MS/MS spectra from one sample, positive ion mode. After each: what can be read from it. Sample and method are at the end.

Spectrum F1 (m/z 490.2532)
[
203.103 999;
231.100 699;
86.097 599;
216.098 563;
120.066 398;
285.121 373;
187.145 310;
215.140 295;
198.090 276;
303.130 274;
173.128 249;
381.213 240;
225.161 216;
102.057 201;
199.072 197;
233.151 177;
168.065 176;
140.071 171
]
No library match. Formula: undetermined. By mass alone: 86.097 C5H12N+. RT = 211 s

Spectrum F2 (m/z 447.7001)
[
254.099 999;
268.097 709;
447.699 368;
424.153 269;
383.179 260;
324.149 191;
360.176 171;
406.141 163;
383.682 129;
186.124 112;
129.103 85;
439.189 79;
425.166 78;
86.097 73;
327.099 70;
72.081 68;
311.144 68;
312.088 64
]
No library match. Formula: undetermined. Losses from the precursor: CH2O2 + H2O to 383.682. By mass alone: 86.097 C5H12N+, 72.081 C4H10N+. RT = 212 s

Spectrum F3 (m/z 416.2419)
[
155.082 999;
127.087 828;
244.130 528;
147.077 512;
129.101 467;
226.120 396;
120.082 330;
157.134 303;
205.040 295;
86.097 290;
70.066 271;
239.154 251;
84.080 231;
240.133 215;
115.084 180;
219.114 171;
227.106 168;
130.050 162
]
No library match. Formula: undetermined. By mass alone: 115.084 C5H11N2O+, 86.097 C5H12N+, 84.080 C5H10N+, 70.066 C4H8N+. RT = 212 s

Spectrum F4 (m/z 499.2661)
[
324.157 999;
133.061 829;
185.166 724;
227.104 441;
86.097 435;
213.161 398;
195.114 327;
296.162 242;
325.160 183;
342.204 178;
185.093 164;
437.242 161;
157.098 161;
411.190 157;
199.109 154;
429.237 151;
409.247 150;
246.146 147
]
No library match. Formula: undetermined. By mass alone: 86.097 C5H12N+. RT = 214 s

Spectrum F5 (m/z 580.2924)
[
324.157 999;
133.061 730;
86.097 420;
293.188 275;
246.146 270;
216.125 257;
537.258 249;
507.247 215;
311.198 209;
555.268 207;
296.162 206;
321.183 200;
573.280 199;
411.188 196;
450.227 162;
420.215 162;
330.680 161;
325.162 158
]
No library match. Formula: undetermined. By mass alone: 86.097 C5H12N+. RT = 215 s

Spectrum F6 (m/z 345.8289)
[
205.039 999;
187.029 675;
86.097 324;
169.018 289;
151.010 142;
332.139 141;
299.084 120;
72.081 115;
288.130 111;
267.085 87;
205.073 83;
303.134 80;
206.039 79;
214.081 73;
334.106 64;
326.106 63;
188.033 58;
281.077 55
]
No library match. Formula: undetermined. By mass alone: 86.097 C5H12N+, 72.081 C4H10N+. RT = 215 s

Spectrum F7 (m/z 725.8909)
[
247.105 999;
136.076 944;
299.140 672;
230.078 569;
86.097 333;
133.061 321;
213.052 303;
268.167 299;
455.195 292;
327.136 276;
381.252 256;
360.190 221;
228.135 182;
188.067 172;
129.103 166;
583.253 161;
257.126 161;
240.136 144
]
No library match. Formula: undetermined. By mass alone: 86.097 C5H12N+. RT = 216 s

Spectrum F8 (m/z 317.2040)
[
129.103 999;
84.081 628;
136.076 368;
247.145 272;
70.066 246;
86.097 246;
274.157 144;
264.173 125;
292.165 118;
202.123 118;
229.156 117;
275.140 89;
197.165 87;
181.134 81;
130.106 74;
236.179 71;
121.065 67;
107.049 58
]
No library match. Formula: undetermined. By mass alone: 86.097 C5H12N+, 84.081 C5H10N+, 70.066 C4H8N+. RT = 216 s

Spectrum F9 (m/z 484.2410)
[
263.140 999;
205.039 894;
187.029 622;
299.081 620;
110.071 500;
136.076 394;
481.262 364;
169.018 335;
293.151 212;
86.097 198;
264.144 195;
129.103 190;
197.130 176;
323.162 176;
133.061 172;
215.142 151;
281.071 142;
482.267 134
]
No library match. Formula: undetermined. By mass alone: 129.103 C6H13N2O+, 86.097 C5H12N+. RT = 216 s

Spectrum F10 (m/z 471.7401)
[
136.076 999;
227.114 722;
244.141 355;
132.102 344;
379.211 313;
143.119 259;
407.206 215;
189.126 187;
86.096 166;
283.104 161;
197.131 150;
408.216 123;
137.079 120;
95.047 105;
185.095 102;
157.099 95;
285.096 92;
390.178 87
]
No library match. Formula: undetermined. By mass alone: 143.119 C7H15N2O+, 86.096 C5H12N+. RT = 216 s

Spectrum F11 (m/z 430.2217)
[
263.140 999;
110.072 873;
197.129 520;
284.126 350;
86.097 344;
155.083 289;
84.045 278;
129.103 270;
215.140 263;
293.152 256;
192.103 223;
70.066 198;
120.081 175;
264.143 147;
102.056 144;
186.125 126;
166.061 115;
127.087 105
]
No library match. Formula: undetermined. By mass alone: 102.056 C4H8NO2+, 86.097 C5H12N+, 84.045 C4H6NO+, 70.066 C4H8N+. RT = 217 s

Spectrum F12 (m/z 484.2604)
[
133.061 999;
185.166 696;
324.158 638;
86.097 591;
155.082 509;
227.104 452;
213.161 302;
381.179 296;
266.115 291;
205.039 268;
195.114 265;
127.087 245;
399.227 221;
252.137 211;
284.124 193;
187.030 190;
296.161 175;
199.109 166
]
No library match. Formula: undetermined. By mass alone: 86.097 C5H12N+. RT = 218 s

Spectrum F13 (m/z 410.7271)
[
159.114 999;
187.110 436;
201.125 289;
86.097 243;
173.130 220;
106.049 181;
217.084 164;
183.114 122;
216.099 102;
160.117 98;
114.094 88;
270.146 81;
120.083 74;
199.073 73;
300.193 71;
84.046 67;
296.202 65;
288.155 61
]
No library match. Formula: undetermined. By mass alone: 106.049 C3H8NO3+, 86.097 C5H12N+. RT = 221 s

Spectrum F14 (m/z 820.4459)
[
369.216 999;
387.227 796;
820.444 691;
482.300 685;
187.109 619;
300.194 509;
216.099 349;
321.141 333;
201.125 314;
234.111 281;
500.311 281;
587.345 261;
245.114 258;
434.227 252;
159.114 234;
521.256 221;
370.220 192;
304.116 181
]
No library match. Formula: undetermined. RT = 221 s

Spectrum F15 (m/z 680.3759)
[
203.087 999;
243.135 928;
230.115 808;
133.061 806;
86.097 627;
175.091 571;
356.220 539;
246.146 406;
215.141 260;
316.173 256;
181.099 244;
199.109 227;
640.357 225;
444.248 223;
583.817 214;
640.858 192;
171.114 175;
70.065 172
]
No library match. Formula: undetermined. By mass alone: 86.097 C5H12N+, 70.065 C4H8N+. RT = 222 s

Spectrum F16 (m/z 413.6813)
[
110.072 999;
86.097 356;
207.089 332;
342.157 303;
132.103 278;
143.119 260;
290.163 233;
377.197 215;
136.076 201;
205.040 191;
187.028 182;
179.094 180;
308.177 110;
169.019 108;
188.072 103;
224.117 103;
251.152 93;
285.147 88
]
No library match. Formula: undetermined. By mass alone: 132.103 C6H14NO2+, 86.097 C5H12N+. RT = 224 s

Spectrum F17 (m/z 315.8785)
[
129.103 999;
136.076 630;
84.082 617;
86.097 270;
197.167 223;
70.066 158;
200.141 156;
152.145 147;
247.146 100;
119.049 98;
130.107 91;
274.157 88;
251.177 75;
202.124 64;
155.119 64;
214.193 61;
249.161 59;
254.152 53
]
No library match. Formula: undetermined. By mass alone: 86.097 C5H12N+, 84.082 C5H10N+, 70.066 C4H8N+. RT = 225 s

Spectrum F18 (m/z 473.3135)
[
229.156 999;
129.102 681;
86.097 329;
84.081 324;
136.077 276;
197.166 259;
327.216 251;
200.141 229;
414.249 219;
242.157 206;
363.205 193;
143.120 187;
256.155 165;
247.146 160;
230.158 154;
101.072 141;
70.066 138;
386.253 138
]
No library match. Formula: undetermined. By mass alone: 101.072 C4H9N2O+, 86.097 C5H12N+, 84.081 C5H10N+, 70.066 C4H8N+. RT = 226 s

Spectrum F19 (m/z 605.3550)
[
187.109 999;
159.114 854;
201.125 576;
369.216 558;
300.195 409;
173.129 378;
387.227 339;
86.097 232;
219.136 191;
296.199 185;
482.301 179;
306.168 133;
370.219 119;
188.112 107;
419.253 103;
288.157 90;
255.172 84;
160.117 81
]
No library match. Tentative formulas, best first: C36H49N2O6+ (score 0.11, explains 97%). By mass alone: 86.097 C5H12N+. RT = 226 s

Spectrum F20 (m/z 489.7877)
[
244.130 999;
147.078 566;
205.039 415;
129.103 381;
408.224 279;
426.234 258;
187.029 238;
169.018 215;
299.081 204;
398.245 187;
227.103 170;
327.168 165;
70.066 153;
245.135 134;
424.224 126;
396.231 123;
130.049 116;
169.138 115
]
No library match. Formula: undetermined. By mass alone: 129.103 C6H13N2O+, 70.066 C4H8N+. RT = 226 s

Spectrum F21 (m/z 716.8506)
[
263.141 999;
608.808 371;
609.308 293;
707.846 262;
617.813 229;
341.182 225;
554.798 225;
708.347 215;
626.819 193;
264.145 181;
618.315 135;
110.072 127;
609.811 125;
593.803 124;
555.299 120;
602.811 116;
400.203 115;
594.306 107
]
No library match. Formula: undetermined. Losses from the precursor: C6H10O5 to 554.798. RT = 227 s

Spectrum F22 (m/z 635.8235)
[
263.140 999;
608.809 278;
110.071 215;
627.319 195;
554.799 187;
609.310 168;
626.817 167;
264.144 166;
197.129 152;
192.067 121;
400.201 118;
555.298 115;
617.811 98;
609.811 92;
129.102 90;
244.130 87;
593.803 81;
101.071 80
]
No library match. Formula: undetermined. Losses from the precursor: HCN to 608.809. By mass alone: 101.071 C4H9N2O+. RT = 230 s

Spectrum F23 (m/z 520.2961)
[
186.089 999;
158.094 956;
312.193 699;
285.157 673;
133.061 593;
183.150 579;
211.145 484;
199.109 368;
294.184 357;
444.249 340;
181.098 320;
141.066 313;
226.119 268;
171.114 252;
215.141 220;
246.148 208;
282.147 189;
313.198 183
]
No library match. Formula: undetermined. RT = 231 s

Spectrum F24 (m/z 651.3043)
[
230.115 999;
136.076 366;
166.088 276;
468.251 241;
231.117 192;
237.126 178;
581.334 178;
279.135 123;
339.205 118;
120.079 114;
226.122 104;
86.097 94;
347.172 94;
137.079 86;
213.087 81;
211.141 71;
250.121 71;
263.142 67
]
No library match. Formula: undetermined. By mass alone: 86.097 C5H12N+. RT = 231 s

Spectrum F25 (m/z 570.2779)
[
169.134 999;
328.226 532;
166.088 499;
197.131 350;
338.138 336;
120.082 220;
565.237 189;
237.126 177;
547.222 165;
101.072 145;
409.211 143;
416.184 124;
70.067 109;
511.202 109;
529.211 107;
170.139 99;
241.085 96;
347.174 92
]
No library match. Formula: undetermined. Losses from the precursor: C3H9N to 511.202. By mass alone: 169.134 C9H17N2O+, 101.072 C4H9N2O+. RT = 232 s

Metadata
Source given for the study: food metagenome
Instrument: maXis
Preparation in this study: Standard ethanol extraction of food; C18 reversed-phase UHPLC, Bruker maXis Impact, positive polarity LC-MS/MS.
This injection: extract: ethanol; method: C18 RP-UHPLC, maXis Impact, positive LC-MS/MS; material: Sour_cream
Project: GFOP - Food - Plate13 complex
